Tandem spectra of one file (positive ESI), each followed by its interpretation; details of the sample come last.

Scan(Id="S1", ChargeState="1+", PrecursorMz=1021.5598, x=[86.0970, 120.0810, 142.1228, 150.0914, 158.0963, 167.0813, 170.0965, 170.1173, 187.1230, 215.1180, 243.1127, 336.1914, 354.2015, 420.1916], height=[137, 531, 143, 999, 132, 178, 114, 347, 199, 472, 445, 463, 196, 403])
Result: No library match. No formula scored well. Low-mass fragments fit 170.0965 C12H12N+, 150.0914 C9H12NO+, 142.1228 C8H16NO+, 120.0810 C8H10N+, 86.0970 C5H12N+. Commonly read as 120.0810 (phenylalanine immonium), though other structures fit. RT = 607 s

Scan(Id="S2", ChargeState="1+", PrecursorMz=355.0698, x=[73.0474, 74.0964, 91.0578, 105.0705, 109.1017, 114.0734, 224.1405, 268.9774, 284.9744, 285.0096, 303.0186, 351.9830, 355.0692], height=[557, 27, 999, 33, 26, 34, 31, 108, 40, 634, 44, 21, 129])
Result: Likely siloxane background ion. RT = 470 s

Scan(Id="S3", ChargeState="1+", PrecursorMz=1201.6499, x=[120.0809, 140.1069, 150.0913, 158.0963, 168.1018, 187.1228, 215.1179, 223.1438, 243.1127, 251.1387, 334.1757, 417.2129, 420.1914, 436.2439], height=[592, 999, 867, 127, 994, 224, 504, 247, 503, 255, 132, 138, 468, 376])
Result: Best ion formula, uncertain: C61H89N10O15+. RT = 607 s.
Assigned peaks: 334.1757 C15H22N6O3+•; 243.1127 C14H15N2O2+; 223.1438 C12H19N2O2+; 215.1179 C13H15N2O+; 187.1228 C12H15N2+; 168.1018 C9H14NO2+; 158.0963 C11H12N+; 150.0913 C9H12NO+; 140.1069 C8H14NO+; 120.0809 C8H10N+

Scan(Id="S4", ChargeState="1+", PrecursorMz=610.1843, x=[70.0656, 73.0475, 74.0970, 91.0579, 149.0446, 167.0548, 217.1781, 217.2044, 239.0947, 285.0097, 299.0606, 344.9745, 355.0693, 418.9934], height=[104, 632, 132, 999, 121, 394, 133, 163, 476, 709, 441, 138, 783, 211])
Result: Likely siloxane background ion. RT = 455 s

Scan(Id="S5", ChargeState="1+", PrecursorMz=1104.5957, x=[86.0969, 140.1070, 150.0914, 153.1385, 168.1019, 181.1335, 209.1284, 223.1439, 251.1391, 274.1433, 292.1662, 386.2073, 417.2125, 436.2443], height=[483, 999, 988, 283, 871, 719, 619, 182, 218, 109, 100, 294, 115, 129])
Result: Best ion formula, uncertain: C56H82N9O14+. RT = 582 s.
Assigned peaks: 417.2125 C20H33O9+; 292.1662 C15H22N3O3+; 274.1433 C14H18N4O2+•; 251.1391 C13H19N2O3+; 223.1439 C12H19N2O2+; 209.1284 C11H17N2O2+; 181.1335 C10H17N2O+; 168.1019 C9H14NO2+; 153.1385 C9H17N2+; 150.0914 C9H12NO+; 140.1070 C8H14NO+; 86.0969 C5H12N+

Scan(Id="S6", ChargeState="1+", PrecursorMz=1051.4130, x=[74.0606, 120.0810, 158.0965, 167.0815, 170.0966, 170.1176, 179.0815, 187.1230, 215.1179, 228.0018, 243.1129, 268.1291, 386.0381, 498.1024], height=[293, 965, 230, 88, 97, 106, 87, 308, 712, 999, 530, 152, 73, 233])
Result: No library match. No formula scored well. Low-mass fragments fit 170.1176 C9H16NO2+, 170.0966 C12H12N+, 167.0815 C8H11N2O2+, 158.0965 C11H12N+, 120.0810 C8H10N+, 74.0606 C3H8NO+. Commonly read as 120.0810 (phenylalanine immonium), though other structures fit. RT = 604 s

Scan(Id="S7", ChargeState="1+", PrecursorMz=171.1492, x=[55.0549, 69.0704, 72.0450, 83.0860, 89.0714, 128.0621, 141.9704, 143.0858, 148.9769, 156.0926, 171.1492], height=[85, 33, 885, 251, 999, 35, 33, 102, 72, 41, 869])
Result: C9H19N2O+; most likely C9H18N2O as [M+H]+. No structure assigned. RT = 465 s.
Assigned peaks: 171.1492 precursor; 89.0714 C3H9N2O+; 83.0860 C6H11+; 72.0450 C3H6NO+; 55.0549 C4H7+
Ranked candidates for C9H18N2O [M+H]+: 3-Cyclohexyl-1,1-dimethylurea, CN(C)C(=O)NC1CCCCC1: 24%; not listed: 76%

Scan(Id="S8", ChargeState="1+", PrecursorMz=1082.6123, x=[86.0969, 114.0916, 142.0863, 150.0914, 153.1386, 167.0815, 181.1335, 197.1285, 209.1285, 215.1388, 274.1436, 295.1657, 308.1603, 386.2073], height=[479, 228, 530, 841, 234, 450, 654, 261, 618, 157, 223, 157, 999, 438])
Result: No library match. No formula scored well. Low-mass fragments fit 167.0815 C8H11N2O2+, 153.1386 C9H17N2+, 150.0914 C9H12NO+, 142.0863 C7H12NO2+, 114.0916 C6H12NO+, 86.0969 C5H12N+. Commonly read as 86.0969 (leucine or isoleucine immonium), though other structures fit. RT = 600 s

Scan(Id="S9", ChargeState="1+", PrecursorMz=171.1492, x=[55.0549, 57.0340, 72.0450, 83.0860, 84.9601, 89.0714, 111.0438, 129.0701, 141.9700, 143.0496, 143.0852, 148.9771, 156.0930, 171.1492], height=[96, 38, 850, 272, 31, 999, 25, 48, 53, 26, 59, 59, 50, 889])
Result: C9H19N2O+; most likely C9H18N2O as [M+H]+. No structure assigned. RT = 421 s.
Assigned peaks: 171.1492 precursor; 89.0714 C3H9N2O+; 83.0860 C6H11+; 72.0450 C3H6NO+; 55.0549 C4H7+
Ranked candidates for C9H18N2O [M+H]+: 3-Cyclohexyl-1,1-dimethylurea, CN(C)C(=O)NC1CCCCC1: 23%; not listed: 77%

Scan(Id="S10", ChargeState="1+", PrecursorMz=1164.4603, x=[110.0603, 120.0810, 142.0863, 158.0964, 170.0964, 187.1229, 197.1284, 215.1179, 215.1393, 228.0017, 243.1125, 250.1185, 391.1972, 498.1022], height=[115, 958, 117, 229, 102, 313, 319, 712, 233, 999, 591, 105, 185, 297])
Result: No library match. No formula scored well. Low-mass fragments fit 170.0964 C12H12N+, 158.0964 C11H12N+, 142.0863 C7H12NO2+, 120.0810 C8H10N+, 110.0603 C6H8NO+. Commonly read as 120.0810 (phenylalanine immonium), though other structures fit. RT = 598 s

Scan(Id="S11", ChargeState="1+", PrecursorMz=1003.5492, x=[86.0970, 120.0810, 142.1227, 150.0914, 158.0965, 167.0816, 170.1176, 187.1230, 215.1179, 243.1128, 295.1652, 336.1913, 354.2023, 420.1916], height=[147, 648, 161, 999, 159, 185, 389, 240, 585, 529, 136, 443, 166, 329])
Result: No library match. No formula scored well. Low-mass fragments fit 170.1176 C9H16NO2+, 167.0816 C8H11N2O2+, 158.0965 C11H12N+, 150.0914 C9H12NO+, 142.1227 C8H16NO+, 120.0810 C8H10N+, 86.0970 C5H12N+. Commonly read as 120.0810 (phenylalanine immonium), though other structures fit. RT = 607 s

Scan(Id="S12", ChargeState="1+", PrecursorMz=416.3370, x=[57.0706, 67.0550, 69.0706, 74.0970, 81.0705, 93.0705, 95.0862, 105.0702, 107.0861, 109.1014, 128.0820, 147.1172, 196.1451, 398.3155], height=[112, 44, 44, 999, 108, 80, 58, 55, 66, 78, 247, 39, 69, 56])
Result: Best ion formula, uncertain: C23H46NO5+. The call may need more than this one scan. RT = 560 s.
Assigned peaks: 109.1014 C8H13+; 107.0861 C8H11+; 105.0702 C8H9+; 95.0862 C7H11+; 93.0705 C7H9+; 81.0705 C6H9+; 74.0970 C4H12N+; 69.0706 C5H9+; 67.0550 C5H7+; 57.0706 C4H9+

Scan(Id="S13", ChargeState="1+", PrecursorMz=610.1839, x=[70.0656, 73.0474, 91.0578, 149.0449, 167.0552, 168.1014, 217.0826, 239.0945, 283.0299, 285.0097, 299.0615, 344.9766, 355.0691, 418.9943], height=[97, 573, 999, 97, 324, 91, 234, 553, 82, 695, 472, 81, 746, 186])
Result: Likely siloxane background ion. RT = 430 s

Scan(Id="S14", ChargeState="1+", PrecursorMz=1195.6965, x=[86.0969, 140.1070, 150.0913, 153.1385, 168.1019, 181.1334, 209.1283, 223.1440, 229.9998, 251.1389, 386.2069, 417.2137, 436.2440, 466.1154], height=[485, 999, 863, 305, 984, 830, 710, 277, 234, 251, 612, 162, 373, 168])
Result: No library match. No formula scored well. Low-mass fragments fit 150.0913 C9H12NO+, 140.1070 C8H14NO+, 86.0969 C5H12N+. Commonly read as 86.0969 (leucine or isoleucine immonium), though other structures fit. RT = 585 s

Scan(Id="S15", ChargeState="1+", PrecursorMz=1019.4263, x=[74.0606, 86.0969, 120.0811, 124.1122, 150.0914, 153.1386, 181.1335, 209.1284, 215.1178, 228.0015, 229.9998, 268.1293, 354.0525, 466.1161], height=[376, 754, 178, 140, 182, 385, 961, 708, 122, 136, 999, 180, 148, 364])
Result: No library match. No formula scored well. Low-mass fragments fit 153.1386 C9H17N2+, 150.0914 C9H12NO+, 124.1122 C8H14N+, 120.0811 C8H10N+, 86.0969 C5H12N+, 74.0606 C3H8NO+. Commonly read as 120.0811 (phenylalanine immonium), 86.0969 (leucine or isoleucine immonium), though other structures fit. RT = 600 s

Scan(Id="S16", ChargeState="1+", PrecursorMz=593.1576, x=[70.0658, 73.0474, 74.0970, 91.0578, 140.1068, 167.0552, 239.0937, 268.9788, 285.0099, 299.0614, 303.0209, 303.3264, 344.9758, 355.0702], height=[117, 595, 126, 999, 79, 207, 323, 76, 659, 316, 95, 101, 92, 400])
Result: Likely siloxane background ion. RT = 421 s

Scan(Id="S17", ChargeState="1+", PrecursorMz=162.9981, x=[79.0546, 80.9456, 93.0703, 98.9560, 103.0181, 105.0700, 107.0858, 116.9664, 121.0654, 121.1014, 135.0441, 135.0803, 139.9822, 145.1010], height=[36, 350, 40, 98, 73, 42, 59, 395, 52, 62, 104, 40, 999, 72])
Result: Likely inorganic or metal-containing ion. A better scan would help confirm this. RT = 419 s

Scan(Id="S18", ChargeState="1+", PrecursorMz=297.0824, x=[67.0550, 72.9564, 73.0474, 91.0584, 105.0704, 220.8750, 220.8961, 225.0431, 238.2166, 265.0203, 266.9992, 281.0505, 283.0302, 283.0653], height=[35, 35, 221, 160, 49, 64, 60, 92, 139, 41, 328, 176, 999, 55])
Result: Probably not a sample metabolite as such: iron adduct ion, FeC10H25O4S+. RT = 461 s

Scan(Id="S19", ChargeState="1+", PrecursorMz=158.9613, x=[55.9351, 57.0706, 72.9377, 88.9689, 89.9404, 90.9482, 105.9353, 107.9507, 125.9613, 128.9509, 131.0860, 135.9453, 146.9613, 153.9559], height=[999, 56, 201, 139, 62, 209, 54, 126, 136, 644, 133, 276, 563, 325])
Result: Likely inorganic or metal-containing ion. RT = 419 s

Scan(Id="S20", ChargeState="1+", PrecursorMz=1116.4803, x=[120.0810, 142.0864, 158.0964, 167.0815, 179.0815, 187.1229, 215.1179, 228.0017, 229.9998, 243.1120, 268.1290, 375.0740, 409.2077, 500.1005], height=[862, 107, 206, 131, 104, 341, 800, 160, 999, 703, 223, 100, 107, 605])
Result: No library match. No formula scored well. Low-mass fragments fit 167.0815 C8H11N2O2+, 158.0964 C11H12N+, 142.0864 C7H12NO2+, 120.0810 C8H10N+. Commonly read as 120.0810 (phenylalanine immonium), though other structures fit. RT = 538 s

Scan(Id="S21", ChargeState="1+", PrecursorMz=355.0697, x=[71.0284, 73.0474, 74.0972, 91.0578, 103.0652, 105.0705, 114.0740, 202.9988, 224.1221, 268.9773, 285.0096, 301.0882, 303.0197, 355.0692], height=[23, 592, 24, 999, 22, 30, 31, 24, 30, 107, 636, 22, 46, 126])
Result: Likely siloxane background ion. RT = 429 s

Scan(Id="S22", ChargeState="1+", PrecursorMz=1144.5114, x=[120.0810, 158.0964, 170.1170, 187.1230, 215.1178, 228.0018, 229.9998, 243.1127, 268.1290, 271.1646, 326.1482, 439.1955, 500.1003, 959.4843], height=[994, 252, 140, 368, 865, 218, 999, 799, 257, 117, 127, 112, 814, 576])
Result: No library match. No formula scored well. Low-mass fragments fit 158.0964 C11H12N+, 120.0810 C8H10N+. Commonly read as 120.0810 (phenylalanine immonium), though other structures fit. RT = 606 s

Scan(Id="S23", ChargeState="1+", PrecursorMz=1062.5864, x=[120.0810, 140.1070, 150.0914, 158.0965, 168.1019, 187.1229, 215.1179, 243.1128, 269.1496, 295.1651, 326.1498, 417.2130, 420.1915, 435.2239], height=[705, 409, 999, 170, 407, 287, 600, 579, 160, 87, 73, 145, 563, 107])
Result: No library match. No formula scored well. Low-mass fragments fit 158.0965 C11H12N+, 150.0914 C9H12NO+, 140.1070 C8H14NO+, 120.0810 C8H10N+. Commonly read as 120.0810 (phenylalanine immonium), though other structures fit. RT = 526 s

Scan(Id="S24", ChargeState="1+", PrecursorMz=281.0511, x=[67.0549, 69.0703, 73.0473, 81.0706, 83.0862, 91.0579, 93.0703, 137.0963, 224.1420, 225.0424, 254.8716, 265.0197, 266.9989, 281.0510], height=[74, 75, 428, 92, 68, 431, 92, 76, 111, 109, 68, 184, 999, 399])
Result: Likely siloxane background ion. RT = 467 s

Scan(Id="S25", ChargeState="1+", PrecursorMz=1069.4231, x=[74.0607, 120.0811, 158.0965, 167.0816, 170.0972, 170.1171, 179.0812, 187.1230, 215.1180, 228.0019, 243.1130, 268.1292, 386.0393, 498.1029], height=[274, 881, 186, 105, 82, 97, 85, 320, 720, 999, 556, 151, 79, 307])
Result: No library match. No formula scored well. Low-mass fragments fit 170.0972 C12H12N+, 167.0816 C8H11N2O2+, 158.0965 C11H12N+, 120.0811 C8H10N+, 74.0607 C3H8NO+. Commonly read as 120.0811 (phenylalanine immonium), though other structures fit. RT = 604 s

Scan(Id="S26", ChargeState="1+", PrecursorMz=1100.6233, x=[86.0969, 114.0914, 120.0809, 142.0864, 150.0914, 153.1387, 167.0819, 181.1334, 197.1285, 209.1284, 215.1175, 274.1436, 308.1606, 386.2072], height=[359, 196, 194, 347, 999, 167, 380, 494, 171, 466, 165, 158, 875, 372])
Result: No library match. No formula scored well. Low-mass fragments fit 167.0819 C8H11N2O2+, 153.1387 C9H17N2+, 150.0914 C9H12NO+, 142.0864 C7H12NO2+, 120.0809 C8H10N+, 114.0914 C6H12NO+, 86.0969 C5H12N+. Commonly read as 120.0809 (phenylalanine immonium), 86.0969 (leucine or isoleucine immonium), though other structures fit. RT = 602 s

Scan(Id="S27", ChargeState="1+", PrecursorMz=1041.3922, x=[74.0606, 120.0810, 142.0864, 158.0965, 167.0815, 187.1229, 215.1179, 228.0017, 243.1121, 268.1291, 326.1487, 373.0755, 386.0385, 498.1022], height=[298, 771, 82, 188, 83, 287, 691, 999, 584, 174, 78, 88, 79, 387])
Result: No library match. No formula scored well. Low-mass fragments fit 167.0815 C8H11N2O2+, 158.0965 C11H12N+, 142.0864 C7H12NO2+, 120.0810 C8H10N+, 74.0606 C3H8NO+. Commonly read as 120.0810 (phenylalanine immonium), though other structures fit. RT = 538 s

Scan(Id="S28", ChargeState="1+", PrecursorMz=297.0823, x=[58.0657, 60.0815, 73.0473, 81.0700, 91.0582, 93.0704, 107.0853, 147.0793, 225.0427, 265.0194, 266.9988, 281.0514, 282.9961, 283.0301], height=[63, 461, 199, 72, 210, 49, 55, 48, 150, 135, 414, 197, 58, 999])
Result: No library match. No formula scored well. Low-mass fragments fit 81.0700 C6H9+, 58.0657 C3H8N+. RT = 410 s

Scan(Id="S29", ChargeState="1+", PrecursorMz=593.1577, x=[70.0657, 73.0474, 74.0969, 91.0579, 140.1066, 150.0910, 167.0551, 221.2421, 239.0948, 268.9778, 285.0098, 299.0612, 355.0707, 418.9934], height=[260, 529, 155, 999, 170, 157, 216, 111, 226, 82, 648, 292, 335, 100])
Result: Likely siloxane background ion. RT = 462 s

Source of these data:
Organism: Rivularia sp.
Instrument: Q Exactive HF
Material: cyanobacterial biofilm crude extract
Study: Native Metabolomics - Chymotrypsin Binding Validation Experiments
